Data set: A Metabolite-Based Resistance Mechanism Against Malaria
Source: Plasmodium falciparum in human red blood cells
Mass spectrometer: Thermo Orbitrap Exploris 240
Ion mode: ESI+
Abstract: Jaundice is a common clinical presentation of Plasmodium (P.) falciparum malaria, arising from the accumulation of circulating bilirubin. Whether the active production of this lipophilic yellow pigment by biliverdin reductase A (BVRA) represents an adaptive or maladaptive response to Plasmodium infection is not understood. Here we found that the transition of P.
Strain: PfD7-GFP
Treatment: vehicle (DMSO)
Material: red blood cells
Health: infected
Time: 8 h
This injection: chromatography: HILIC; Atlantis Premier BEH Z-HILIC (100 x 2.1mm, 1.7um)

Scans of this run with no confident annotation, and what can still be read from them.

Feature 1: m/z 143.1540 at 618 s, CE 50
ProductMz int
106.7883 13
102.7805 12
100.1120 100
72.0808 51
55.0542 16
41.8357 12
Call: Composition C8H19N2+; not identified further. Confidence 1.00.
Fragment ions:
- 55.0542: C4H7+ (loss of C4H12N2)
- 72.0808: C4H10N+ (loss of C4H9N)
- 100.1120: C6H14N+ (loss of C2H5N)

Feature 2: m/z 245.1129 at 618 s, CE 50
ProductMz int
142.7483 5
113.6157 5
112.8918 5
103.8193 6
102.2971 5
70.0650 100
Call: [M+H]+ of C10H16N2O5; probably Prolylglutamic acid, O=C(O)CCC(NC(=O)C1CCCN1)C(=O)O or a near isomer. Confidence 0.73.
Fragment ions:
- 70.0650: C4H8N+
Candidates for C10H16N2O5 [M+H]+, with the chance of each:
- Prolylglutamic acid, O=C(O)CCC(NC(=O)C1CCCN1)C(=O)O (73%)
- something else (27%)

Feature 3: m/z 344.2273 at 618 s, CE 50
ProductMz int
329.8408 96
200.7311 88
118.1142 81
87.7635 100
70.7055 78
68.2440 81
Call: Ion formula probably C14H34NO8+. A better scan would help confirm this. Much of the strong signal is not assigned to this ion.

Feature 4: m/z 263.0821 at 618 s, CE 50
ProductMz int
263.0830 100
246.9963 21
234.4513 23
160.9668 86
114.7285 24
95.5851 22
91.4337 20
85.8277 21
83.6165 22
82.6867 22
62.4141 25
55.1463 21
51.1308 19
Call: Composition C8H20KN2O3S+; not identified further. Another ion of the same compound would help confirm this. Much of the strong signal is not assigned to this ion.

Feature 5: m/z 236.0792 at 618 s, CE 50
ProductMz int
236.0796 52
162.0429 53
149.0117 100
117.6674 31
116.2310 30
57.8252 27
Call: Tentatively Hercynine, C[N+](C)(C)C(Cc1cnc[nH]1)C(=O)[O-] (C9H15N3O2, [M+K]+). Another ion of the same compound would help confirm this. Confidence 0.65.
Fragment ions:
- 149.0117: C5H6KN2O+ (loss of C4H9NO)
- 162.0429: C6H9KN3+ (loss of C3H6O2)
- 236.0796: C9H15KN3O2+ precursor

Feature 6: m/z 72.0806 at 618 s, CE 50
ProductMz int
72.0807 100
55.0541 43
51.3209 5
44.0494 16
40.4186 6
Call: C4H10N+; most likely C4H9N as [M+H]+. No structure assigned. Confidence 0.88.
Fragment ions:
- 44.0494: C2H6N+ (loss of C2H4)
- 55.0541: C4H7+ (loss of NH3)
- 72.0807: C4H10N+ precursor
Candidates, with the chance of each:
- Pyrrolidine, C1CCNC1 as [M+H]+ (22%)
- 1-aminobutan-2-ol, CCC(O)CN as [M+H-H2O]+ (3%)
- something else (75%)

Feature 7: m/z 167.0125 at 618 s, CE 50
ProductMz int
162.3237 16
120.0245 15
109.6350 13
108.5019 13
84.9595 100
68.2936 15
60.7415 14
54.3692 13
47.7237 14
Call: Likely inorganic or metal-containing ion. A better scan would help confirm this. Confidence 0.78.

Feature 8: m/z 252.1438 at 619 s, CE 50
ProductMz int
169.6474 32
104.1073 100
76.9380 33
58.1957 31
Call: Ion formula probably C10H22NO6+. A better scan would help confirm this. Confidence 0.87.
Fragment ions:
- 104.1073: C5H14NO+

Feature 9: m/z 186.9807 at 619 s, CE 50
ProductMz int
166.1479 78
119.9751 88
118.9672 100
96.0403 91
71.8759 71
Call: Likely inorganic or metal-containing ion. Confidence 0.65.

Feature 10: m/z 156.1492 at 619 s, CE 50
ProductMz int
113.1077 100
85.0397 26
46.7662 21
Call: C8H18N3+; most likely C8H17N3 as [M+H]+. No structure assigned. A better scan would help confirm this. Confidence 0.91.
Fragment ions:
- 113.1077: C6H13N2+ (loss of C2H5N)

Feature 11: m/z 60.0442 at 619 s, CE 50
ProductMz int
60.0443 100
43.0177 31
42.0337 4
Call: Composition C2H6NO+; not identified further. Possibly formed in the source. Confidence 1.00.
Fragment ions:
- 42.0337: C2H4N+ (loss of H2O)
- 43.0177: C2H3O+ (loss of NH3)
- 60.0443: C2H6NO+ precursor

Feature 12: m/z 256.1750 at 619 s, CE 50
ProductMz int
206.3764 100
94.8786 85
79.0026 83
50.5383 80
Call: Ion formula probably C10H26NO6+. Another ion of the same compound would help confirm this. Much of the strong signal is not assigned to this ion.

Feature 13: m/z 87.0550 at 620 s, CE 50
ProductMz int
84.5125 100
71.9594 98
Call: Composition C3H7N2O+; not identified further. A better scan would help confirm this.

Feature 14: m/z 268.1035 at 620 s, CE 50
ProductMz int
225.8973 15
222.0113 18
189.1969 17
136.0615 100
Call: C10H14N5O4+; most likely C10H13N5O4 as [M+H]+. No structure assigned. Confidence 0.71.
Fragment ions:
- 136.0615: C5H6N5+
Candidates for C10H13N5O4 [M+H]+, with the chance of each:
- 2-(hydroxymethyl)-5-(2-imino-1H-purin-9-yl)oxolane-3,4-diol, N=c1nc2c(c[nH]1)ncn2C1OC(CO)C(O)C1O (15%)
- Adenosine, Nc1ncnc2c1ncn2C1OC(CO)C(O)C1O (6%)
- 2-(6-aminopurin-9-yl)oxane-3,4,5-triol, Nc1ncnc2c1ncn2C1OCC(O)C(O)C1O (5%)
- something else (74%)

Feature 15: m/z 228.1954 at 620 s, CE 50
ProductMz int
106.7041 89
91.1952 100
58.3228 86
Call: Composition C13H26NO2+; not identified further. A better scan would help confirm this. Much of the strong signal is not assigned to this ion.

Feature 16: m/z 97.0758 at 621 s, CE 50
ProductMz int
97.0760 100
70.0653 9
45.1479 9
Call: C5H9N2+; most likely C5H8N2 as [M+H]+. No structure assigned. A better scan would help confirm this. Confidence 0.81.
Fragment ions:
- 70.0653: C4H8N+ (loss of HCN)
- 97.0760: C5H9N2+ precursor
Candidates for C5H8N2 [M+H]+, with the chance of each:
- 3,5-Dimethylpyrazole, Cc1cc(C)[nH]n1 (25%)
- 1,5-dimethyl-1H-Pyrazole, Cc1ccnn1C (6%)
- 4,5-dimethyl-1H-imidazole, Cc1nc[nH]c1C (6%)
- 1,4-Dimethyl-1H-imidazole, Cc1cn(C)cn1 (4%)
- something else (59%)
